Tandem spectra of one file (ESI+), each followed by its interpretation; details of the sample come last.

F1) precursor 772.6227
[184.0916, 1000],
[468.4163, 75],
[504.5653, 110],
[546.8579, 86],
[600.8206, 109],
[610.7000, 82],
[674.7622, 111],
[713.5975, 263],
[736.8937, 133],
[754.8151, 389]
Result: Best ion formula, uncertain: C44H87NO7P+. This scan alone may not settle the call. Elutes at 3976 s.

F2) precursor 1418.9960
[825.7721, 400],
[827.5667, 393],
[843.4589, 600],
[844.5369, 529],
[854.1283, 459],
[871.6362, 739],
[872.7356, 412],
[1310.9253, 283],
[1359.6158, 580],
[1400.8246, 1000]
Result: Best ion formula, uncertain: C77H144NO17P2+. What was isolated is the M+2 isotope of that ion. Elutes at 3827 s.

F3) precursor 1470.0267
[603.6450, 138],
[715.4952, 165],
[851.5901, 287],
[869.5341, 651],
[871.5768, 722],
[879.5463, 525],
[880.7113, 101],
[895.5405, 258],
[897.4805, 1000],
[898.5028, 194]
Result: Best ion formula, uncertain: C81H148NO17P2+. What was isolated is the M+1 isotope of that ion. Elutes at 3855 s.

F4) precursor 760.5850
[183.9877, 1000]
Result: Ion formula C42H83NO8P+; adduct and structure open. Elutes at 3965 s.

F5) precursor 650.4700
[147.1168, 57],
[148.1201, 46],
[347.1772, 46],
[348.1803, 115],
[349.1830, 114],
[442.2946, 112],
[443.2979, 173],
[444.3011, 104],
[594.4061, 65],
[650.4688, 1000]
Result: Losses from the precursor: C4H8 to 594.4061. Small ions: 147.1168 C11H15+. No confident formula. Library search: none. Elutes at 3869 s.

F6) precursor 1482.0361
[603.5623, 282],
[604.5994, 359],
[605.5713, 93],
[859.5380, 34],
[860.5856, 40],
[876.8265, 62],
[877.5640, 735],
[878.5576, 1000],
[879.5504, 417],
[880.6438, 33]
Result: Best ion formula, uncertain: C81H150NaO17P2+. What was isolated is the M+2 isotope of that ion. Elutes at 4013 s.

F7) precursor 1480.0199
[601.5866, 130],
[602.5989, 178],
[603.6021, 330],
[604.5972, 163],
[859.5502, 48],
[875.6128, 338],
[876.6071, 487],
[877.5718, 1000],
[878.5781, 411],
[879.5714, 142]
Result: Best ion formula, uncertain: C81H150NaO17P2+. This scan alone may not settle the call. Much of the strong signal is not assigned to this ion. Elutes at 3989 s.

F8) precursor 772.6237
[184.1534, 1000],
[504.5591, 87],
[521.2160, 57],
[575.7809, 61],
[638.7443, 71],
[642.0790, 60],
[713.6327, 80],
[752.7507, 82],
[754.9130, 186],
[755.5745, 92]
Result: Best ion formula, uncertain: C44H87NO7P+. This scan alone may not settle the call. Much of the strong signal is not assigned to this ion. Elutes at 3852 s.

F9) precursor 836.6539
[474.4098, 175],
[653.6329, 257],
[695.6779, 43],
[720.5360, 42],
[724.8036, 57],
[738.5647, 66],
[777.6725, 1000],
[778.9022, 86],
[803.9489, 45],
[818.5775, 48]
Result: Best ion formula, uncertain: C49H91NO7P+. Much of the strong signal is not assigned to this ion. Elutes at 3819 s.

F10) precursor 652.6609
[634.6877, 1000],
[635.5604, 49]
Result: Ion formula C42H86NO3+; adduct and structure open. This scan alone may not settle the call. Much of the strong signal is not assigned to this ion. Elutes at 3789 s.

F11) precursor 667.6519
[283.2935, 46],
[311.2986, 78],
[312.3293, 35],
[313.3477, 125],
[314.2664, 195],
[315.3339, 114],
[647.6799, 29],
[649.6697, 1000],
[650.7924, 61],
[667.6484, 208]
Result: Likely inorganic or metal-containing ion. Estimated probability 0.80. Elutes at 4044 s.

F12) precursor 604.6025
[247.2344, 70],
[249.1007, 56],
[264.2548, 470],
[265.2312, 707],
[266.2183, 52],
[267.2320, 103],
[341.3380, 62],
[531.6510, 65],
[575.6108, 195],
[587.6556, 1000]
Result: Ion formula C40H78NO2+; adduct and structure open. This scan alone may not settle the call. Much of the strong signal is not assigned to this ion. Elutes at 3772 s.

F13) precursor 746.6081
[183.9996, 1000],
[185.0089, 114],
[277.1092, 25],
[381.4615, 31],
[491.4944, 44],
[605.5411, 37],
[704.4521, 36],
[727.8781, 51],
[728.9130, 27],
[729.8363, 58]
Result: Best ion formula, uncertain: C42H85NO7P+. Elutes at 4038 s.

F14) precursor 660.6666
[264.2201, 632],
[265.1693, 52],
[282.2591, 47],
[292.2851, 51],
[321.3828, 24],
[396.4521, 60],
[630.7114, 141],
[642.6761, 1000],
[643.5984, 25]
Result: Ion formula C44H86NO2+; adduct and structure open. This scan alone may not settle the call. Much of the strong signal is not assigned to this ion. Elutes at 3985 s.

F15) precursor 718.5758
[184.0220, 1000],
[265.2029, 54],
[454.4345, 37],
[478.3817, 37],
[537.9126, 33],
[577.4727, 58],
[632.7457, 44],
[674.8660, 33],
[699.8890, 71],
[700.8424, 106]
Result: Best ion formula, uncertain: C40H81NO7P+. This scan alone may not settle the call. Elutes at 3815 s.

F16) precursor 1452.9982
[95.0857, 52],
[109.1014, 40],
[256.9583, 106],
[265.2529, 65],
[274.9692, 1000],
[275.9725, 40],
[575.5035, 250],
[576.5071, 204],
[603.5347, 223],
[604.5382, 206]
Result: Best ion formula, uncertain: C79H146NaO17P2+. What was isolated is the M+1 isotope of that ion. Estimated probability 0.72. Elutes at 3941 s.

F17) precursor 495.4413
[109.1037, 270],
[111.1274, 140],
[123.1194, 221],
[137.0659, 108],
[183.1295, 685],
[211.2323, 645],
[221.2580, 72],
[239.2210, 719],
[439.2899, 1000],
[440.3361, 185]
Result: Ion formula C31H59O4+; adduct and structure open. This scan alone may not settle the call. Elutes at 4071 s.

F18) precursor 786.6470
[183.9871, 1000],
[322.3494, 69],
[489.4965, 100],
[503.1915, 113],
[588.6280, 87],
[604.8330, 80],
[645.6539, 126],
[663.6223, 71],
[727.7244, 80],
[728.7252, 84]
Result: Best ion formula, uncertain: C44H89N3O6P+. This scan alone may not settle the call. Elutes at 3793 s.

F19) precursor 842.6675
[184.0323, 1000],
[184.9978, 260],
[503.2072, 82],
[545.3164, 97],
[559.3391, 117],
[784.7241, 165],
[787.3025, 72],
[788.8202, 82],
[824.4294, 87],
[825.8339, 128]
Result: Best ion formula, uncertain: C48H93NO8P+. This scan alone may not settle the call. Elutes at 3793 s.

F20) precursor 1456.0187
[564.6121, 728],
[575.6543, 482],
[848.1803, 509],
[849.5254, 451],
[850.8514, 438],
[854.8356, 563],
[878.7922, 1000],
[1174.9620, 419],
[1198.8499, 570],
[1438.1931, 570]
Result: Best ion formula, uncertain: C81H149O17P2+. Another ion of the same compound would help confirm this. Much of the strong signal is not assigned to this ion. Elutes at 3900 s.

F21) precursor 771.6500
[467.4786, 109],
[489.4493, 763] [C29H61O5+],
[493.4588, 82] [C30H62NaO3+],
[515.4533, 679],
[517.4973, 201],
[543.5051, 303],
[571.5513, 391],
[577.5681, 142],
[599.5565, 1000] [C44H71+],
[712.5739, 57]
Result: Ion C47H88NaO6+, likely [M+Na]+ of C47H88O6; structure open. Likely class: Glycerolipids. This scan alone may not settle the call. Estimated probability 0.89. Elutes at 4074 s.

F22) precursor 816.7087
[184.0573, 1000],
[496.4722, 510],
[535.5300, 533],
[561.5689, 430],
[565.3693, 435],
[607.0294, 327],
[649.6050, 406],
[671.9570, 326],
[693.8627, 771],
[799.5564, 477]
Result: Best ion formula, uncertain: C51H94NO6+. Much of the strong signal is not assigned to this ion. Elutes at 4079 s.

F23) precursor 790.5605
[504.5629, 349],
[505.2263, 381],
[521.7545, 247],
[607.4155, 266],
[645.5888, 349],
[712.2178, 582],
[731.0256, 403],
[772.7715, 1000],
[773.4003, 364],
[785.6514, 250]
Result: Best ion formula, uncertain: C42H81NO10P+. Elutes at 4066 s.

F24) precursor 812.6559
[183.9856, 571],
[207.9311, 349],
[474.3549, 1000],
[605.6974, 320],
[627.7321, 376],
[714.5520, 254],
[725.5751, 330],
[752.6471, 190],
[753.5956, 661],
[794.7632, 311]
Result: Best ion formula, uncertain: C47H91NO7P+. This scan alone may not settle the call. Elutes at 4002 s.

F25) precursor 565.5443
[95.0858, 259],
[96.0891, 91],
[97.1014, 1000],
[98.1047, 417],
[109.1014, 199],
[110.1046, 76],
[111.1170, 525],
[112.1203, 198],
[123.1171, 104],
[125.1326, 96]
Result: Small ions: 125.1326 C9H17+, 123.1171 C9H15+, 111.1170 C8H15+, 109.1014 C8H13+, 97.1014 C7H13+, 95.0858 C7H11+. No confident formula. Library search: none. Elutes at 3742 s.

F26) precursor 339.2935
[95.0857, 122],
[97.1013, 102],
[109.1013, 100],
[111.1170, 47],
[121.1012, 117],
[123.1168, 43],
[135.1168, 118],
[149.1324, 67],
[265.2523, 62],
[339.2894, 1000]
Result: Small ions: 135.1168 C10H15+, 123.1168 C9H15+, 121.1012 C9H13+, 111.1170 C8H15+, 109.1013 C8H13+, 97.1013 C7H13+, 95.0857 C7H11+. No confident formula. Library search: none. Elutes at 4059 s.

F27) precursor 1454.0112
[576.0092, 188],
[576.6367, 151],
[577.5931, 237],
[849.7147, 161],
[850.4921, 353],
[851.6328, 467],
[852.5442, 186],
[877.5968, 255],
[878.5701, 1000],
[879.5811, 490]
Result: Best ion formula, uncertain: C81H147O17P2+. Another ion of the same compound would help confirm this. Much of the strong signal is not assigned to this ion. Elutes at 3930 s.

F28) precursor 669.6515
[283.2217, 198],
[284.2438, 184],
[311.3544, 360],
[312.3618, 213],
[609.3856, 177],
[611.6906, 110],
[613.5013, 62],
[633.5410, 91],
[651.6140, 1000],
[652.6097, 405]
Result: Formula candidates: C41H85N2O4+ 0.19. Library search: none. Elutes at 3963 s.

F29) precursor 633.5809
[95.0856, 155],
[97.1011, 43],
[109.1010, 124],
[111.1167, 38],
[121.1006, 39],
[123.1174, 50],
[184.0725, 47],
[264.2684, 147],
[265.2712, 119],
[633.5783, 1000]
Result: Small ions: 123.1174 C9H15+, 121.1006 C9H13+, 111.1167 C8H15+, 109.1010 C8H13+, 97.1011 C7H13+, 95.0856 C7H11+. No confident formula. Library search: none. Elutes at 3966 s.

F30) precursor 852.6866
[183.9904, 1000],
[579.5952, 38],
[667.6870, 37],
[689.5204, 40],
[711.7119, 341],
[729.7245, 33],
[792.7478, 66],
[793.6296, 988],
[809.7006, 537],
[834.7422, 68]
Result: Best ion formula, uncertain: C50H95NO7P+. Another ion of the same compound would help confirm this. Elutes at 4007 s.

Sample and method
Organism: Homo sapiens
MS platform: LTQ Orbitrap Velos
Method: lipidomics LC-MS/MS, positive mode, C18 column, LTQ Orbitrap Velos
Time: 12 h
Treatment: pandemic H1N1 influenza virus (Cal04)
Material: cultured lung cells, lipid extract
Strain: Calu-3
Extract: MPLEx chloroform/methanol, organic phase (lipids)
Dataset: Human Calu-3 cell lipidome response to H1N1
Keywords: omics, lipidomics, H7N9
Accession: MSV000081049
